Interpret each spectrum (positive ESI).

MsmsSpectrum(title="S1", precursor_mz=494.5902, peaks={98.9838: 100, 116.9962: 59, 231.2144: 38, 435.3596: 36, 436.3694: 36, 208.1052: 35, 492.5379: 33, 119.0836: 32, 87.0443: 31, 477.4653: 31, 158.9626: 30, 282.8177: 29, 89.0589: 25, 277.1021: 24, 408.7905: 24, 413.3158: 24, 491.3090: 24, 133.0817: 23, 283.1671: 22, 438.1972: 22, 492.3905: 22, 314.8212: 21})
Small ions: 89.0589 C4H9O2+, 87.0443 C4H7O2+. Often a marker: 89.0589 (polyethylene glycol unit); isomers are possible. No confident formula. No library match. Retention 9.8 min.

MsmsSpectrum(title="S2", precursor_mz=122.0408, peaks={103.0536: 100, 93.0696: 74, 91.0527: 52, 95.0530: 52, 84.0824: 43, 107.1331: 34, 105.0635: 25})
No confident formula. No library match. Retention 0.5 min.

MsmsSpectrum(title="S3", precursor_mz=352.0423, peaks={115.0321: (100, "C4H7N2S+"), 352.0438: (39, "precursor"), 141.0091: 14, 144.0972: 12, 335.2205: 10, 193.1387: 8, 227.9317: 8, 294.0419: 8, 173.1311: 8, 292.0131: 8, 334.0387: 8, 205.0269: (7, "C6H9N2O4S+"), 201.1331: 7, 308.9345: 7, 116.0298: 6, 148.0896: 6, 235.1658: 6, 242.1604: 6, 335.1866: 6, 121.0648: (5, "C8H9O+"), 299.1989: 5, 311.2054: 5})
Tentatively Meloxicam, Cc1cnc(NC(=O)C2=C(O)c3ccccc3S(=O)(=O)N2C)s1 (C14H13N3O4S2, [M+H]+). (p = 0.60). Retention 4.6 min.
Chance of each structure for C14H13N3O4S2 [M+H]+: Meloxicam, Cc1cnc(NC(=O)C2=C(O)c3ccccc3S(=O)(=O)N2C)s1, p=83%; not listed, p=17%

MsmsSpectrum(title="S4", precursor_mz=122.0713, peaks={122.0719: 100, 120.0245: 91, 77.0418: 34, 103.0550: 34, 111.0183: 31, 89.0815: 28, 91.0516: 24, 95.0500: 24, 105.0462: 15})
No confident formula. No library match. Retention 0.5 min.

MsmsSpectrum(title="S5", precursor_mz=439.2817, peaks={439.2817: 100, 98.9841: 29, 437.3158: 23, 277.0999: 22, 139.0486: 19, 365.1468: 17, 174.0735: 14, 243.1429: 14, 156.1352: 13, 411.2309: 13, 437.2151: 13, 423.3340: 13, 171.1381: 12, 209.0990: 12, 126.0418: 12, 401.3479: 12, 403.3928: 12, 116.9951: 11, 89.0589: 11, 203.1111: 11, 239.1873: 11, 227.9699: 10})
Small ions: 171.1381 C10H19O2+, 89.0589 C4H9O2+. Often a marker: 89.0589 (polyethylene glycol unit); isomers are possible. No confident formula. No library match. Retention 8.4 min.

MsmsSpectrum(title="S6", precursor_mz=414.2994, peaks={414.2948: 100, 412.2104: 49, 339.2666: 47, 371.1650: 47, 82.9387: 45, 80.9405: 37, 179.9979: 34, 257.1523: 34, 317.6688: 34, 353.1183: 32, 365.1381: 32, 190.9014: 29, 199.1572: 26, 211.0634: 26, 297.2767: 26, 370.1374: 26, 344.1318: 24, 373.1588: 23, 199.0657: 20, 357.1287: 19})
The ion is C26H40NO3+. A better scan would help confirm this. Retention 10.1 min.

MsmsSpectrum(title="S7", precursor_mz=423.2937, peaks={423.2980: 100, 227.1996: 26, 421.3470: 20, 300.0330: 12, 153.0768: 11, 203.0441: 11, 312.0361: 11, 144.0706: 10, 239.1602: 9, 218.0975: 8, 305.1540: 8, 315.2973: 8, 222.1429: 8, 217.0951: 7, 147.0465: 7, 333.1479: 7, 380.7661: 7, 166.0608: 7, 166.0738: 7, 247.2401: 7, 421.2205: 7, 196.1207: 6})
No confident formula. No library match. Retention 8.9 min.

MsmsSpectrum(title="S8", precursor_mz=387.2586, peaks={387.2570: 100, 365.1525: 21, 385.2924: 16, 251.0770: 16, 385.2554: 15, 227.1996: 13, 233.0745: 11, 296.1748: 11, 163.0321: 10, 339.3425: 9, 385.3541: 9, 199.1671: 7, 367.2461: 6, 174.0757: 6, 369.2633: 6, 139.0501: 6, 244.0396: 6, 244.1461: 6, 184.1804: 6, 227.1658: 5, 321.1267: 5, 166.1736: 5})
Mass differences fit C8H13NO5 to 184.1804. No confident formula. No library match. Retention 9.0 min.

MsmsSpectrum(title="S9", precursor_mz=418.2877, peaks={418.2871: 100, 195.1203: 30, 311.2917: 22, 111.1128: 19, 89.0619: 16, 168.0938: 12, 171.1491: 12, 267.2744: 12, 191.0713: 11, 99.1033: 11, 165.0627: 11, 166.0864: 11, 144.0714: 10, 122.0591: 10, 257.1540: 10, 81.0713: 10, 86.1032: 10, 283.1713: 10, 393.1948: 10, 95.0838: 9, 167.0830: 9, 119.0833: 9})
Small ions: 171.1491 C9H19N2O+. No confident formula. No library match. Retention 8.0 min.

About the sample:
Species: Homo sapiens
MS platform: maXis impact HD
Material: stool (fecal swab)
Method: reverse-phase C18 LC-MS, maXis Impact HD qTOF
Extract: 90% ethanol-water
Title: American Gut Phase 1 - Metabolomics
Tags: human, stool, fecal, metabolome
Accession: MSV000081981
